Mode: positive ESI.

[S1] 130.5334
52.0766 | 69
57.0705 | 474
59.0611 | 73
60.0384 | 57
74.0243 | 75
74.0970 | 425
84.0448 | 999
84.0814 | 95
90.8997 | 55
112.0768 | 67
Unassigned. RT = 7.9 min

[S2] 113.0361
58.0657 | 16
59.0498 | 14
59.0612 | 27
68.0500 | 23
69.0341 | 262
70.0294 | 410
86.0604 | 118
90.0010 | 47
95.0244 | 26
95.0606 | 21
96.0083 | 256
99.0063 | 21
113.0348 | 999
[M+H]+ of C4H4N2O2; best candidate, uncertain: Uracil, O=c1cc[nH]c(=O)[nH]1. RT = 8.0 min.
Ranked candidates for C4H4N2O2 [M+H]+: Uracil, O=c1cc[nH]c(=O)[nH]1 52%; not listed 48%
Peaks: 113.0348 C4H5N2O2+ precursor; 96.0083 C4H2NO2+ loss of NH3; 95.0244 C4H3N2O+ loss of H2O; 70.0294 C3H4NO+ loss of HNCO

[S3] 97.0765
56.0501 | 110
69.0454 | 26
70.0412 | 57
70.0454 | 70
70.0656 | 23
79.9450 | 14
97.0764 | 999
Ion formula probably C5H9N2+. A better scan would help confirm this. RT = 8.0 min.
Peaks: 97.0764 C5H9N2+ precursor; 70.0656 C4H8N+ loss of HCN; 69.0454 C3H5N2+ loss of C2H4; 56.0501 C3H6N+ loss of C2H3N

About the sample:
Acquired on: Q Exactive Plus
Preparation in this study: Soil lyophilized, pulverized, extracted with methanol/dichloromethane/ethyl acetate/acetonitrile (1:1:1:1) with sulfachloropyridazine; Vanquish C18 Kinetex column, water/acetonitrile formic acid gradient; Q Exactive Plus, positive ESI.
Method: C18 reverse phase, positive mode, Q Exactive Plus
State: OK
Extract: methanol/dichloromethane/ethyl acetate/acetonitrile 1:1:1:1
Material: backyard soil
Setting: city: Oklahoma City
Project: Universtiy of Oklahoma USA soils 2019
